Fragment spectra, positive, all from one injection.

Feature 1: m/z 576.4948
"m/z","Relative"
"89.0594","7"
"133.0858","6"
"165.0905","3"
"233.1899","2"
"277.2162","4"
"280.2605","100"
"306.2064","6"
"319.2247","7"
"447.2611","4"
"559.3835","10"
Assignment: By mass alone: 133.0858 C6H13O3+, 89.0594 C4H9O2+. The spectrum may be mixed. Elutes at 2.3 min. Energy setting: 35.

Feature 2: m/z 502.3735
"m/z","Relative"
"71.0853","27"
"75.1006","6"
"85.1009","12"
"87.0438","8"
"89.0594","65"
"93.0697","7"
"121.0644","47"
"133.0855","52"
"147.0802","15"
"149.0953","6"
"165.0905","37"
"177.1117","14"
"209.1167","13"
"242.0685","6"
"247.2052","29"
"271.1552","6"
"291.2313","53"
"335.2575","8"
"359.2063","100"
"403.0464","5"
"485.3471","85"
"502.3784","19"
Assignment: Ion C27H52NO7+, likely [M+NH4]+ of C27H48O7; structure open. Elutes at 2.3 min. Energy setting: 35.
Possible structures for C27H48O7 [M+NH4]+ (probability): CCCCCCC(C)(C)c1ccc(OCCOCCOCCOCCOCCOCCO)cc1: 0.13 | CCCCCCCCCc1ccc(OCCOCCOCCOCCOCCOCCO)cc1: 0.12 | none of these: 0.75
Annotated peaks: m/z 71.0853 C5H11+ | m/z 85.1009 C6H13+ | m/z 87.0438 C4H7O2+ | m/z 93.0697 C7H9+ | m/z 121.0644 C8H9O+ | m/z 147.0802 C10H11O+ | m/z 149.0953 C10H13O+ | m/z 165.0905 C10H13O2+ | m/z 209.1167 C12H17O3+ | m/z 247.2052 C17H27O+ | m/z 359.2063 C18H31O7+ | m/z 485.3471 C27H49O7+ (loss of NH3)

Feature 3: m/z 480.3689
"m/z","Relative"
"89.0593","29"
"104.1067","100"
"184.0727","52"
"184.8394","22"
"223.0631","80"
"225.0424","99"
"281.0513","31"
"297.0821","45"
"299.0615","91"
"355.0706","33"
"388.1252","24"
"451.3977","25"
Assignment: By mass alone: 104.1067 C5H14NO+, 89.0593 C4H9O2+. Commonly read as 104.1067 (choline), 89.0593 (polyethylene glycol unit), though other structures fit. Elutes at 2.3 min. Energy setting: 35.

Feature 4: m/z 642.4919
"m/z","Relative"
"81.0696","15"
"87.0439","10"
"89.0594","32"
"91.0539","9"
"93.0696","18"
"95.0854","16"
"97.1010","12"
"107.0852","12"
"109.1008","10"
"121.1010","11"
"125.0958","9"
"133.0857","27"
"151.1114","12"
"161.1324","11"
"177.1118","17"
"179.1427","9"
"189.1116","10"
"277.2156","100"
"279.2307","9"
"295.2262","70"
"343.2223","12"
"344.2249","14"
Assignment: Ion C36H68NO8+, likely [M+NH4]+ of C36H64O8; structure open. A better scan would help confirm this. The spectrum may be mixed. Elutes at 2.3 min. Energy setting: 35.
Annotated peaks: m/z 81.0696 C6H9+ | m/z 87.0439 C4H7O2+ | m/z 91.0539 C7H7+ | m/z 93.0696 C7H9+ | m/z 95.0854 C7H11+ | m/z 97.1010 C7H13+ | m/z 107.0852 C8H11+ | m/z 109.1008 C8H13+ | m/z 121.1010 C9H13+ | m/z 125.0958 C8H13O+ | m/z 151.1114 C10H15O+ | m/z 161.1324 C12H17+ | m/z 179.1427 C12H19O+ | m/z 189.1116 C9H17O4+ | m/z 277.2156 C18H29O2+ | m/z 279.2307 C18H31O2+ | m/z 295.2262 C18H31O3+

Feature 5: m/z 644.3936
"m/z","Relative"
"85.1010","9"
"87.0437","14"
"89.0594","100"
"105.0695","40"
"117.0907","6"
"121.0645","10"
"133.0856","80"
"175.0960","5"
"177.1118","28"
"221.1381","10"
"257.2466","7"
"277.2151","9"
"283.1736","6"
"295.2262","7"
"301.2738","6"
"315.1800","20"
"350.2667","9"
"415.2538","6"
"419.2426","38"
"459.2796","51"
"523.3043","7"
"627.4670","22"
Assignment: By mass alone: 133.0856 C6H13O3+, 121.0645 C8H9O+, 117.0907 C6H13O2+, 105.0695 C8H9+, 89.0594 C4H9O2+, 87.0437 C4H7O2+, 85.1010 C6H13+. Commonly read as 133.0856 (polyethylene glycol unit), 89.0594 (polyethylene glycol unit), though other structures fit. The spectrum may be mixed. Elutes at 2.3 min. Energy setting: 35.

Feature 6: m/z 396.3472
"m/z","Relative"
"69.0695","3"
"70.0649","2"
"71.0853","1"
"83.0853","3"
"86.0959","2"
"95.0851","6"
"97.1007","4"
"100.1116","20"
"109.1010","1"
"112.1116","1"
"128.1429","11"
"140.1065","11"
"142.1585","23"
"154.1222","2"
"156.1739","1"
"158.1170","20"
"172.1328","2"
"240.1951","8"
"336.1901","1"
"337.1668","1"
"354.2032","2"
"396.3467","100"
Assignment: Ion C24H46NO3+, likely [M+H]+ of C24H45NO3; structure open. A better scan would help confirm this. Elutes at 2.3 min. Energy setting: 35.
Possible structures for C24H45NO3 [M+H]+ (probability): 4-[(hexadecanoylamino)methyl]cyclohexane-1-carboxylic acid, CCCCCCCCCCCCCCCC(=O)NCC1CCC(C(=O)O)CC1: 0.17 | none of these: 0.83
Annotated peaks: m/z 69.0695 C5H9+ | m/z 70.0649 C4H8N+ | m/z 71.0853 C5H11+ | m/z 83.0853 C6H11+ | m/z 86.0959 C5H12N+ | m/z 95.0851 C7H11+ | m/z 97.1007 C7H13+ | m/z 100.1116 C6H14N+ | m/z 109.1010 C8H13+ | m/z 112.1116 C7H14N+ | m/z 128.1429 C8H18N+ | m/z 140.1065 C8H14NO+ | m/z 142.1585 C9H20N+ | m/z 154.1222 C9H16NO+ | m/z 156.1739 C10H22N+ | m/z 158.1170 C8H16NO2+ | m/z 172.1328 C9H18NO2+ | m/z 240.1951 C14H26NO2+ | m/z 396.3467 C24H46NO3+ (precursor)

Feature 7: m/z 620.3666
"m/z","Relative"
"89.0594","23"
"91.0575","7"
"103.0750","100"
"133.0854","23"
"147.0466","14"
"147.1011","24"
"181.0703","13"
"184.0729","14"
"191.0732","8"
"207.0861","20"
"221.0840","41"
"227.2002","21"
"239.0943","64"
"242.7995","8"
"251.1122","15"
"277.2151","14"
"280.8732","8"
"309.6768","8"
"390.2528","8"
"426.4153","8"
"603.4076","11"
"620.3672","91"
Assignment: By mass alone: 147.1011 C7H15O3+, 133.0854 C6H13O3+, 103.0750 C5H11O2+, 89.0594 C4H9O2+. Commonly read as 133.0854 (polyethylene glycol unit), 89.0594 (polyethylene glycol unit), though other structures fit. Elutes at 2.4 min. Energy setting: 35.

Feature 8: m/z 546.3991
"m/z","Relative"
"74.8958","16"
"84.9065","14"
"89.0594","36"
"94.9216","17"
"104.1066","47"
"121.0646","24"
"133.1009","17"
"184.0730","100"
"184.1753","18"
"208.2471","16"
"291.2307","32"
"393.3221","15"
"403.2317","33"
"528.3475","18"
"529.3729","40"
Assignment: Neutral losses: NH3 to 529.3729. By mass alone: 133.1009 C10H13+, 121.0646 C8H9O+, 104.1066 C5H14NO+, 89.0594 C4H9O2+. Commonly read as 104.1066 (choline), 89.0594 (polyethylene glycol unit), though other structures fit. Elutes at 2.4 min. Energy setting: 35.

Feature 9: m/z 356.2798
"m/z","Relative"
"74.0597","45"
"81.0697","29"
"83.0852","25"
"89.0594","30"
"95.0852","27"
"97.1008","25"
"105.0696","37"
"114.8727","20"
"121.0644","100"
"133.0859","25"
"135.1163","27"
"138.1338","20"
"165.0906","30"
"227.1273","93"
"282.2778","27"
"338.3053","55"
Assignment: Ion formula probably C20H38NO4+. The spectrum may be mixed. Elutes at 2.2 min. Energy setting: 35.
Annotated peaks: m/z 74.0597 C3H8NO+ | m/z 81.0697 C6H9+ | m/z 83.0852 C6H11+ | m/z 95.0852 C7H11+ | m/z 97.1008 C7H13+ | m/z 105.0696 C8H9+ | m/z 121.0644 C8H9O+ | m/z 135.1163 C10H15+ | m/z 165.0906 C10H13O2+ | m/z 227.1273 C12H19O4+ | m/z 282.2778 C18H36NO+ (loss of C2H2O3)

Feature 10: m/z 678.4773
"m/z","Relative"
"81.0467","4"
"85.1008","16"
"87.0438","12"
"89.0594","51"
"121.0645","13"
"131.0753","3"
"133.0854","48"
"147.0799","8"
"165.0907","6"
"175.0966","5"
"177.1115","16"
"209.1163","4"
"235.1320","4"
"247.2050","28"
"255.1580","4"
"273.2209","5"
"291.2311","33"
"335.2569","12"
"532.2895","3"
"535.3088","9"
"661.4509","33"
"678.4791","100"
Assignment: [M+NH4]+ of C35H64O11; a weak lead is CCCCCCCCCc1ccc(OCCOCCOCCOCCOCCOCCOCCOCCOCCOCCO)cc1 or something close to it. Elutes at 2.2 min. Energy setting: 35.
Possible structures for C35H64O11 [M+NH4]+ (probability): CCCCCCCCCc1ccc(OCCOCCOCCOCCOCCOCCOCCOCCOCCOCCO)cc1: 0.17 | CCCCCCC(C)(C)c1ccc(OCCOCCOCCOCCOCCOCCOCCOCCOCCOCCO)cc1: 0.14 | CC(C)CC(C)CC(C)c1ccc(OCCOCCOCCOCCOCCOCCOCCOCCOCCOCCO)cc1: 0.06 | none of these: 0.63
Annotated peaks: m/z 85.1008 C6H13+ | m/z 87.0438 C4H7O2+ | m/z 89.0594 C4H9O2+ | m/z 121.0645 C8H9O+ | m/z 133.0854 C6H13O3+ | m/z 147.0799 C10H11O+ | m/z 165.0907 C10H13O2+ | m/z 175.0966 C8H15O4+ | m/z 177.1115 C8H17O4+ | m/z 209.1163 C12H17O3+ | m/z 235.1320 C14H19O3+ | m/z 247.2050 C17H27O+ | m/z 255.1580 C14H23O4+ | m/z 273.2209 C19H29O+ | m/z 291.2311 C19H31O2+ | m/z 335.2569 C21H35O3+ | m/z 535.3088 C26H47O11+ | m/z 661.4509 C35H65O11+ (loss of NH3) | m/z 678.4791 C35H68NO11+ (precursor)

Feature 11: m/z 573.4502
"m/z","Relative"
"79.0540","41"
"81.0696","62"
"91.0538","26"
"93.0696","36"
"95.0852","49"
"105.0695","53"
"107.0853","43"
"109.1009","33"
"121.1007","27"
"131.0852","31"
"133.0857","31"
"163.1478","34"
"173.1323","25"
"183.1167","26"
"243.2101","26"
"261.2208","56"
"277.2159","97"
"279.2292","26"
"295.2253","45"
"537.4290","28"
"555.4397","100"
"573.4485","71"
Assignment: Ion formula probably C36H61O5+. Elutes at 2.3 min. Energy setting: 35.
Annotated peaks: m/z 79.0540 C6H7+ | m/z 81.0696 C6H9+ | m/z 91.0538 C7H7+ | m/z 93.0696 C7H9+ | m/z 95.0852 C7H11+ | m/z 105.0695 C8H9+ | m/z 107.0853 C8H11+ | m/z 109.1009 C8H13+ | m/z 121.1007 C9H13+ | m/z 131.0852 C10H11+ | m/z 163.1478 C12H19+ | m/z 173.1323 C13H17+ | m/z 183.1167 C14H15+ | m/z 243.2101 C18H27+ | m/z 261.2208 C18H29O+ | m/z 277.2159 C18H29O2+ | m/z 295.2253 C18H31O3+ | m/z 537.4290 C36H57O3+ (loss of 2 H2O) | m/z 555.4397 C36H59O4+ (loss of H2O) | m/z 573.4485 C36H61O5+ (precursor)

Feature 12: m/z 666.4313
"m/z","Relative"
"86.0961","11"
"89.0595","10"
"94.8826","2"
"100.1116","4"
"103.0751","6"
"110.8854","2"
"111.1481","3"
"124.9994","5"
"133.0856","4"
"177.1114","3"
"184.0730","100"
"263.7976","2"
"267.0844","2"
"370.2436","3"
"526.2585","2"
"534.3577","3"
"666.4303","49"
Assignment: Ion formula probably C33H65NO10P+. The spectrum may be mixed. Elutes at 2.3 min. Energy setting: 35.
Annotated peaks: m/z 86.0961 C5H12N+ | m/z 89.0595 C4H9O2+ | m/z 100.1116 C6H14N+ | m/z 103.0751 C5H11O2+ | m/z 124.9994 C2H6O4P+ | m/z 184.0730 C5H15NO4P+ | m/z 666.4303 C33H65NO10P+ (precursor)

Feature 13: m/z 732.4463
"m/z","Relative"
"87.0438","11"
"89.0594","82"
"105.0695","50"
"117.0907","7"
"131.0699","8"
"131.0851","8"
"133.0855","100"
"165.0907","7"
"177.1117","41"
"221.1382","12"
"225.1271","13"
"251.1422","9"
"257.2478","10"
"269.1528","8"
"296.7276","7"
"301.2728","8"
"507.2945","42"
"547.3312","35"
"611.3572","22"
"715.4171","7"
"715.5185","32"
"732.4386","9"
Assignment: By mass alone: 165.0907 C10H13O2+, 133.0855 C6H13O3+, 131.0851 C10H11+, 131.0699 C6H11O3+, 117.0907 C6H13O2+, 105.0695 C8H9+, 89.0594 C4H9O2+, 87.0438 C4H7O2+. Commonly read as 133.0855 (polyethylene glycol unit), 89.0594 (polyethylene glycol unit), though other structures fit. The spectrum may be mixed. Elutes at 2.2 min. Energy setting: 35.

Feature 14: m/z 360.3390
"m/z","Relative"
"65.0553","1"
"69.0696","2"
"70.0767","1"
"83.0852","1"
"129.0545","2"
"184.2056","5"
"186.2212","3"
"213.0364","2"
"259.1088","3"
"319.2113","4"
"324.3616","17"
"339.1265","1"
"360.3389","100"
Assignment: Neutral losses: HCl to 324.3616. By mass alone: 129.0545 C6H9O3+, 83.0852 C6H11+, 69.0696 C5H9+. Elutes at 2.2 min. Energy setting: 35.

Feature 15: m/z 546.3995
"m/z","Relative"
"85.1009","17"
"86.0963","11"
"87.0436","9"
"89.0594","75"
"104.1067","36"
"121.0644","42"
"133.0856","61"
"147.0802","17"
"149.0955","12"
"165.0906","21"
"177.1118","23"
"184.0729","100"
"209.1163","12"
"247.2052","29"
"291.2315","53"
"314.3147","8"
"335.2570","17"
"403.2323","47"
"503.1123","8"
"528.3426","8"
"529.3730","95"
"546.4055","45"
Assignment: Neutral losses: NH3 to 529.3730. By mass alone: 149.0955 C10H13O+, 133.0856 C6H13O3+, 121.0644 C8H9O+, 104.1067 C5H14NO+, 89.0594 C4H9O2+, 87.0436 C4H7O2+, 86.0963 C5H12N+, 85.1009 C6H13+. Commonly read as 133.0856 (polyethylene glycol unit), 104.1067 (choline), 89.0594 (polyethylene glycol unit), though other structures fit. Elutes at 2.3 min. Energy setting: 35.

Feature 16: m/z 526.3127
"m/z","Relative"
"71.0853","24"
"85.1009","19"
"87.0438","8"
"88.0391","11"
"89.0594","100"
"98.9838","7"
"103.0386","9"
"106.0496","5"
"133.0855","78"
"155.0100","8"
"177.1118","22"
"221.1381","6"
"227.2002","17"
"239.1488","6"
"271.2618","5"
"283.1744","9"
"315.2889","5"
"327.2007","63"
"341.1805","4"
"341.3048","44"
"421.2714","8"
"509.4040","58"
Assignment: Tentatively the lipid LPS 18:0 (C24H48NO9P, [M+H]+). The spectrum may be mixed. Elutes at 2.4 min. Energy setting: 35.
Annotated peaks: m/z 71.0853 C5H11+ | m/z 85.1009 C6H13+ | m/z 87.0438 C4H7O2+ | m/z 88.0391 C3H6NO2+ | m/z 89.0594 C4H9O2+ | m/z 98.9838 H4O4P+ | m/z 103.0386 C4H7O3+ | m/z 106.0496 C3H8NO3+ | m/z 133.0855 C6H13O3+ | m/z 155.0100 C3H8O5P+ | m/z 177.1118 C8H17O4+ | m/z 221.1381 C10H21O5+ | m/z 227.2002 C14H27O2+ | m/z 239.1488 C10H23O6+ | m/z 271.2618 C17H35O2+ | m/z 315.2889 C19H39O3+ | m/z 341.3048 C21H41O3+ | m/z 421.2714 C21H42O6P+

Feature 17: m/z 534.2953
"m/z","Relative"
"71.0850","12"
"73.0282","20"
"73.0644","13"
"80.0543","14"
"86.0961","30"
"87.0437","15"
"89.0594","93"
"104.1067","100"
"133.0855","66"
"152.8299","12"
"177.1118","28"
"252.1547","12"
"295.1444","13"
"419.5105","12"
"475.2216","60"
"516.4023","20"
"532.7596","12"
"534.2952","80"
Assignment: Tentatively the lipid LPC 16:0 (C24H50NO7P, [M+K]+). This ion alone may not settle the call. The spectrum may be mixed. Elutes at 2.4 min. Energy setting: 35.
Annotated peaks: m/z 71.0850 C5H11+ | m/z 73.0282 C3H5O2+ | m/z 73.0644 C4H9O+ | m/z 86.0961 C5H12N+ | m/z 87.0437 C4H7O2+ | m/z 104.1067 C5H14NO+ | m/z 475.2216 C21H41KO7P+ (loss of C3H9N) | m/z 534.2952 C24H50KNO7P+ (precursor)

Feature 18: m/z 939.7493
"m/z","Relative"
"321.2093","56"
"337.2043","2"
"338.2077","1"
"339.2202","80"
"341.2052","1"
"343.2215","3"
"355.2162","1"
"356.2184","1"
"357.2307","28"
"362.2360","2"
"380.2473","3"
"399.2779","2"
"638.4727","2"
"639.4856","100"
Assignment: Ion formula probably C54H104N2O8P+. A better scan would help confirm this. Elutes at 2.4 min. Energy setting: 35.

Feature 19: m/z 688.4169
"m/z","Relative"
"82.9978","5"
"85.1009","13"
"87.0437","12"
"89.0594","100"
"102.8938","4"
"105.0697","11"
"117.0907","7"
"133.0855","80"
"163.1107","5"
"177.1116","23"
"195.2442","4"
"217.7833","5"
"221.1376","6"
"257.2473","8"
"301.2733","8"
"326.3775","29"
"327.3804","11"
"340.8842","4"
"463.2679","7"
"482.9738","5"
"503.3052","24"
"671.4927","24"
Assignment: Ion formula probably C33H64NNaO10P+. This ion alone may not settle the call. The spectrum may be mixed. Elutes at 2.3 min. Energy setting: 35.
Annotated peaks: m/z 82.9978 H3O5+ | m/z 85.1009 C6H13+ | m/z 87.0437 C4H7O2+ | m/z 89.0594 C4H9O2+ | m/z 105.0697 C8H9+ | m/z 117.0907 C6H13O2+ | m/z 133.0855 C6H13O3+ | m/z 163.1107 C11H15O+ | m/z 177.1116 C8H17O4+ | m/z 221.1376 C10H21O5+ | m/z 257.2473 C16H33O2+ | m/z 301.2733 C18H37O3+ | m/z 326.3775 C22H48N+

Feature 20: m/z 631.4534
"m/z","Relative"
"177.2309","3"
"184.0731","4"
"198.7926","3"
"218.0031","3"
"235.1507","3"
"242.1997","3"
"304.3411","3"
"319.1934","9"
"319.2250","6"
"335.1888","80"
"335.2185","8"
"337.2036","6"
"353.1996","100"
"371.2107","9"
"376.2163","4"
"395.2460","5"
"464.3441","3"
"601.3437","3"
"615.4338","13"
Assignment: Ion formula probably C36H64NaO7+. A better scan would help confirm this. Much of the strong signal is not assigned to this ion. Elutes at 2.3 min. Energy setting: 35.

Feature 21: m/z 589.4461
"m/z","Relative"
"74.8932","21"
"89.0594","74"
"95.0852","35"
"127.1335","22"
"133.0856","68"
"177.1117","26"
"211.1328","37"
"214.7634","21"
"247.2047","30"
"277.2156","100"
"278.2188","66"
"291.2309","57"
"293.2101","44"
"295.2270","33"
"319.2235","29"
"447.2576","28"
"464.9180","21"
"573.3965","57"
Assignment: Ion formula probably C36H61O6+. Elutes at 2.3 min. Energy setting: 35.
Annotated peaks: m/z 95.0852 C7H11+ | m/z 211.1328 C12H19O3+ | m/z 247.2047 C17H27O+ | m/z 277.2156 C18H29O2+ | m/z 291.2309 C19H31O2+ | m/z 293.2101 C18H29O3+ | m/z 295.2270 C18H31O3+

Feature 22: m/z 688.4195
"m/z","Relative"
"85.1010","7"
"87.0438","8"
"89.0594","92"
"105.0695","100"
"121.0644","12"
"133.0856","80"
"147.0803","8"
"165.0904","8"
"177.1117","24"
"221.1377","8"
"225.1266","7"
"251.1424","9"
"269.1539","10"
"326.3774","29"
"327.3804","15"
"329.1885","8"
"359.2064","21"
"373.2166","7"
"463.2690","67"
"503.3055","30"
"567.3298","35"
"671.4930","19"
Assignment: By mass alone: 133.0856 C6H13O3+, 121.0644 C8H9O+, 105.0695 C8H9+, 89.0594 C4H9O2+, 87.0438 C4H7O2+, 85.1010 C6H13+. Commonly read as 133.0856 (polyethylene glycol unit), 89.0594 (polyethylene glycol unit), though other structures fit. The spectrum may be mixed. Elutes at 2.2 min. Energy setting: 35.

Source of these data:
Acquired on: Obitrap ID-X Tribrid
Sample: method: reversed-phase C18, positive ESI, lipidomics; run type: pooled QC; material: Bone
Project: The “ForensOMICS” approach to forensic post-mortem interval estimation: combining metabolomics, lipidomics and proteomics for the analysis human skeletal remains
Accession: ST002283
